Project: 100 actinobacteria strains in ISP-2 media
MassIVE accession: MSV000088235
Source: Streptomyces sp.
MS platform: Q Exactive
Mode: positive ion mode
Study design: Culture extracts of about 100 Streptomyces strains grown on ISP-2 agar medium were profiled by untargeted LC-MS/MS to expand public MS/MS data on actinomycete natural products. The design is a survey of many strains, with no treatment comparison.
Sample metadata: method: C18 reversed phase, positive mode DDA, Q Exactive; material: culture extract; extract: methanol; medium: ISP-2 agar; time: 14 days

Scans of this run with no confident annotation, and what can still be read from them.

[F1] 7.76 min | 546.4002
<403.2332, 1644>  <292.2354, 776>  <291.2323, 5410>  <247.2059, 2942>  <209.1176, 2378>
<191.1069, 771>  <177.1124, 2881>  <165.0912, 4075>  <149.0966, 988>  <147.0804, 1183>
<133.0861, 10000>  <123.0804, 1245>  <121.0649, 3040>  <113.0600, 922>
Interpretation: Fragments: 291.2323 C19H31O2+, 165.0912 C10H13O2+, 121.0649 C8H9O+. Tentatively CCCCCCCCCc1ccc(OCCOCCOCCOCCOCCOCCOCCO)cc1 or a related isomer (C29H52O8, [M+NH4]+).
Structure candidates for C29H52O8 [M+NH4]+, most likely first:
  CCCCCCCCCc1ccc(OCCOCCOCCOCCOCCOCCOCCO)cc1: 0.21
  CCCCCCC(C)(C)c1ccc(OCCOCCOCCOCCOCCOCCOCCO)cc1: 0.17
  something else: 0.62

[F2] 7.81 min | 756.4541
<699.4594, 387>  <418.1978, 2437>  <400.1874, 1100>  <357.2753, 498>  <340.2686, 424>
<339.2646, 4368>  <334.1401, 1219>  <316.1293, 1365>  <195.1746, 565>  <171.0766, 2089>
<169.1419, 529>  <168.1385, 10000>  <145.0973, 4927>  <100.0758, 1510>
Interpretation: Likely formula C40H61N5O9 ([M+H]+, ion C40H62N5O9+). This scan alone may not settle the call.

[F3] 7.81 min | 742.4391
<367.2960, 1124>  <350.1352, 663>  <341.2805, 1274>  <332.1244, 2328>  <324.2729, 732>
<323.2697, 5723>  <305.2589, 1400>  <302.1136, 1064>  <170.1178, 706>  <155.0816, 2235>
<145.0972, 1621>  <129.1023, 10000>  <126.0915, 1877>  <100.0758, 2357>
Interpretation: Tentatively Nocardimicin C, CCCCCCCCCCCC(OC(=O)C(CCCCN(O)C(C)=O)NC(=O)c1coc(-c2ccccc2O)n1)C(C)C(=O)NC1CCCCNC1=O or a related isomer (C39H59N5O9, [M+H]+). Class: Carboxylic acids and derivatives.

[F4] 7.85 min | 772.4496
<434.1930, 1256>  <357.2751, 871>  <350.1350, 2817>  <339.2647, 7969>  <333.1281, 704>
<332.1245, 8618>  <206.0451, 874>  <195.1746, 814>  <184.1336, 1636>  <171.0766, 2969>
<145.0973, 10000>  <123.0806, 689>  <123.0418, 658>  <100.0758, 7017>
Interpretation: Fragments: 339.2647 C19H35N2O3+, 332.1245 C16H18N3O5+, 145.0973 C6H13N2O2+. Likely formula C40H61N5O10 ([M+H]+, ion C40H62N5O10+).
Structure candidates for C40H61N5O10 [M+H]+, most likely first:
  CCCCCCCCCCCCCC(OC(=O)C(CCCCN(O)C=O)NC(=O)c1coc(-c2ccccc2O)n1)C(C)C(=O)NC1CCCCN(O)C1=O: 0.21
  CCCCCCCCCCCC(OC(=O)C(CCCCN(O)C(=O)CC)NC(=O)c1coc(-c2ccccc2O)n1)C(C)C(=O)NC1CCCCN(O)C1=O: 0.19
  Nocobactin NA-b, CCCCCCCCCCCC(OC(=O)C(CCCCN(O)C(C)=O)NC(=O)c1nc(-c2ccccc2O)oc1C)C(C)C(=O)NC1CCCCN(O)C1=O: 0.05
  something else: 0.55

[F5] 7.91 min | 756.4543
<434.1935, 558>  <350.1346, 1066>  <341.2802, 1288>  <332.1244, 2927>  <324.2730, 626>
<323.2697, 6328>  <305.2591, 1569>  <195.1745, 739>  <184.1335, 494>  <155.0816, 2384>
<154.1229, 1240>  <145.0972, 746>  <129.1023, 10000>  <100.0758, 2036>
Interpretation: Best ion formula, uncertain: C40H62N5O9+. This scan alone may not settle the call.

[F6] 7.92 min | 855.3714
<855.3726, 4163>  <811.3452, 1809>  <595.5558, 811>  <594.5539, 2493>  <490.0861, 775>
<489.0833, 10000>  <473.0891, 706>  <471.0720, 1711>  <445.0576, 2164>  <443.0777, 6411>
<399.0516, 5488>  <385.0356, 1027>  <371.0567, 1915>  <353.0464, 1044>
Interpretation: No formula scored well. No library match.

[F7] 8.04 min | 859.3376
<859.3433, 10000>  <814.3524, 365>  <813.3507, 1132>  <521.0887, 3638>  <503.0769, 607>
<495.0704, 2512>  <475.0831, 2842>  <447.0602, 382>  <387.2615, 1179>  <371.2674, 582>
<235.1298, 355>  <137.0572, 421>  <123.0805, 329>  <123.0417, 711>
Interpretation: Low-mass fragments fit 123.0805 C8H11O+. No formula scored well. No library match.

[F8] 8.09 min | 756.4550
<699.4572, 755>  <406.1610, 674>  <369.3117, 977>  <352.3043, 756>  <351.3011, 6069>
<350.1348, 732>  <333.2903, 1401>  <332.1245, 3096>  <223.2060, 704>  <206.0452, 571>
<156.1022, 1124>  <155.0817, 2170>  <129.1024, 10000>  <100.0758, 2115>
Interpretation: Fragment formulas: 351.3011 C21H39N2O2+, 129.1024 C6H13N2O+. Likely formula C40H61N5O9 ([M+H]+, ion C40H62N5O9+). Class: Carboxylic acids and derivatives.

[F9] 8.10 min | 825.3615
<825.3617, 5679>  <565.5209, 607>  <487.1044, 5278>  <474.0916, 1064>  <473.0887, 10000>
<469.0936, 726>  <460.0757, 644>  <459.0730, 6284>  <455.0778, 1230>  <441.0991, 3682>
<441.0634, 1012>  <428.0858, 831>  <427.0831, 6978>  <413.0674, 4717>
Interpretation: Best ion formula, uncertain: C44H59KNaO11+. Another ion of the same compound would help confirm this.

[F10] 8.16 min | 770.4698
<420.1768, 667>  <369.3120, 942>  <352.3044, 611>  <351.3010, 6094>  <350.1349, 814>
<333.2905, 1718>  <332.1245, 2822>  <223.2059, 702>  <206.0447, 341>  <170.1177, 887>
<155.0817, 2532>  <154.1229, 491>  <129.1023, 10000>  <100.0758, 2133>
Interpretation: Assigned ions: 351.3010 C21H39N2O2+, 129.1023 C6H13N2O+. Tentatively Nocardimicin E, CCCCCCCCCCCCCC(OC(=O)C(CCCCN(O)C(C)=O)NC(=O)c1coc(-c2ccccc2O)n1)C(C)C(=O)NC1CCCCNC1=O or a related isomer (C41H63N5O9, [M+H]+). Class: Carboxylic acids and derivatives.

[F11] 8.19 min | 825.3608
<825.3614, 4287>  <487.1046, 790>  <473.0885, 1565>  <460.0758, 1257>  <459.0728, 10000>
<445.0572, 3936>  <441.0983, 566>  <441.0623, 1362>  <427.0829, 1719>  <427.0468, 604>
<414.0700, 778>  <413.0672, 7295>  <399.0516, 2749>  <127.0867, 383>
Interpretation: Best ion formula, uncertain: C44H59KNaO11+. Another ion of the same compound would help confirm this.

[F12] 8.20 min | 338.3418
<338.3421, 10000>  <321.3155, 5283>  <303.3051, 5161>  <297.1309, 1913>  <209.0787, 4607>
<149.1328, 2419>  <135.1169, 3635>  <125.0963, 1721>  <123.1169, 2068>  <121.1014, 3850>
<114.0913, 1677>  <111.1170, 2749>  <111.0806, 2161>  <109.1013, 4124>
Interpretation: Losses from the precursor: NH3 to 321.3155, H2O + NH3 to 303.3051. Tentatively the lipid FA 22:1 amide (C22H43NO, [M+H]+).

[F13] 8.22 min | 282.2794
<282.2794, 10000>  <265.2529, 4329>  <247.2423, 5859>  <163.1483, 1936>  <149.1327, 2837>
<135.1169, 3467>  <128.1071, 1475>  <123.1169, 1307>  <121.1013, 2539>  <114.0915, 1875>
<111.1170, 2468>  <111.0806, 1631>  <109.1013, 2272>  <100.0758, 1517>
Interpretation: Losses from the precursor: NH3 to 265.2529, H2O + NH3 to 247.2423. Peaks explained: 265.2529 C18H33O+, 247.2423 C18H31+, 149.1327 C11H17+, 135.1169 C10H15+, 121.1013 C9H13+, 111.1170 C8H15+. Tentatively the lipid FA 18:1 amide (C18H35NO, [M+H]+).

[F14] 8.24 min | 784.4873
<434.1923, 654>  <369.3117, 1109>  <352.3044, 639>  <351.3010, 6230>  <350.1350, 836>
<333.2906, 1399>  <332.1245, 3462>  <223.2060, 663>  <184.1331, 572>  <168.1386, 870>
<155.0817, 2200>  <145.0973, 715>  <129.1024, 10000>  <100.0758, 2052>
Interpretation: Best ion formula, uncertain: C42H66N5O9+. This scan alone may not settle the call.

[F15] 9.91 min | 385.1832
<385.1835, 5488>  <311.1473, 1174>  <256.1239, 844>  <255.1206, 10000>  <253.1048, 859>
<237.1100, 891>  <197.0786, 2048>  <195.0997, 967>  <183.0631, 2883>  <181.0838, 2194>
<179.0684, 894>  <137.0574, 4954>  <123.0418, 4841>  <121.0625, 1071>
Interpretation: Assigned ions: 255.1206 C11H20NaO5+, 183.0631 C7H12NaO4+, 137.0574 C6H10NaO2+, 123.0418 C5H8NaO2+. Best ion formula, uncertain: C17H30NaO8+.

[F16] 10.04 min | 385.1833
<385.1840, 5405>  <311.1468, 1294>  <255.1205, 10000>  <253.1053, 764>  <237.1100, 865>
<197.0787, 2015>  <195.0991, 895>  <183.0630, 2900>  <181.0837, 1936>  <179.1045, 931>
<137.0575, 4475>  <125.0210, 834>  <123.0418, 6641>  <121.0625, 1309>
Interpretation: Assigned ions: 255.1205 C11H20NaO5+, 183.0630 C7H12NaO4+, 137.0575 C6H10NaO2+, 123.0418 C5H8NaO2+. Best ion formula, uncertain: C17H30NaO8+.

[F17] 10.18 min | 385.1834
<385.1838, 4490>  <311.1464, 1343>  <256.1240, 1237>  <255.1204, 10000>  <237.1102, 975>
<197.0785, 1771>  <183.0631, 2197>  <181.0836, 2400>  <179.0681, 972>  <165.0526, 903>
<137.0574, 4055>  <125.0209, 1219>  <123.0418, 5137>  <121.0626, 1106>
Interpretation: Fragments: 255.1204 C11H20NaO5+, 123.0418 C5H8NaO2+. Best ion formula, uncertain: C17H30NaO8+.

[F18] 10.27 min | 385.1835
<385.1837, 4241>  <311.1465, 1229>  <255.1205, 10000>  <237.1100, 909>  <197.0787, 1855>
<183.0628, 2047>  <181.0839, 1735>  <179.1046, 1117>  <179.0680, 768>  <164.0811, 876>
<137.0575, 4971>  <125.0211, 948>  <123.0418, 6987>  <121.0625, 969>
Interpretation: Main product ions: 255.1205 C11H20NaO5+, 183.0628 C7H12NaO4+, 137.0575 C6H10NaO2+, 123.0418 C5H8NaO2+. Best ion formula, uncertain: C17H30NaO8+.

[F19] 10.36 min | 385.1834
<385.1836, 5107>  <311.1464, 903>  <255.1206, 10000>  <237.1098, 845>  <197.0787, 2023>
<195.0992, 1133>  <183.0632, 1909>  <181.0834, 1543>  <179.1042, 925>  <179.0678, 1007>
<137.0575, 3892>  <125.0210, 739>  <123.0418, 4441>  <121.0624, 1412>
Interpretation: Main product ions: 255.1206 C11H20NaO5+, 137.0575 C6H10NaO2+, 123.0418 C5H8NaO2+. Best ion formula, uncertain: C17H30NaO8+.

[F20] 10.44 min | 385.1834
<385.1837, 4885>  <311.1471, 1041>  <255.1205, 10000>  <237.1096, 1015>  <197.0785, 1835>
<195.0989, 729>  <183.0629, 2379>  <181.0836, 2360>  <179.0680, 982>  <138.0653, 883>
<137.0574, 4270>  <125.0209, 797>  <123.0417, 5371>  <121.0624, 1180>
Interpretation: Main product ions: 255.1205 C11H20NaO5+, 183.0629 C7H12NaO4+, 137.0574 C6H10NaO2+, 123.0417 C5H8NaO2+. Best ion formula, uncertain: C17H30NaO8+.

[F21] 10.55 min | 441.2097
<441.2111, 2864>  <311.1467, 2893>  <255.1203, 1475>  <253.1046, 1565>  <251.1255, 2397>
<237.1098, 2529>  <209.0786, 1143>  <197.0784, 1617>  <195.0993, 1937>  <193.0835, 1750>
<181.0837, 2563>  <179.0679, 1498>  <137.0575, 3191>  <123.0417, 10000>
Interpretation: Main product ions: 137.0575 C6H10NaO2+, 123.0417 C5H8NaO2+. Likely formula C20H34O9 ([M+Na]+, ion C20H34NaO9+).

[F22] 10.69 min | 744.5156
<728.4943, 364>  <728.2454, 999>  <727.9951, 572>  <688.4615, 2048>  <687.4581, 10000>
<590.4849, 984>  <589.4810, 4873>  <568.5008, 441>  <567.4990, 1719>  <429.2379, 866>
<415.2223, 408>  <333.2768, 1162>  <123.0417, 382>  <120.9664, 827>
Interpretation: Tentatively the lipid PE 33:0;O (C38H76NO9P, [M+Na]+). Another ion of the same compound would help confirm this.

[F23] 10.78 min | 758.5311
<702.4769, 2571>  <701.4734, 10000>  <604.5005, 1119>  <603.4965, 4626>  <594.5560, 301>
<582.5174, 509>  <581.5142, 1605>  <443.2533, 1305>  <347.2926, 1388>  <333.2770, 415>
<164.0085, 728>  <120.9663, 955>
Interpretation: Tentatively the lipid PE 34:0;O (C39H78NO9P, [M+Na]+).

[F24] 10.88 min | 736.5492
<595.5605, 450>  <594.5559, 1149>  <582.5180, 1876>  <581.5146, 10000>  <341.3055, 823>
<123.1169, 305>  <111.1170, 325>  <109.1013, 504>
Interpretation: Fragments: 581.5146 C36H69O5+, 341.3055 C21H41O3+, 109.1013 C8H13+. Best ion formula, uncertain: C39H79NO9P+. Class: Glycerophospholipids.
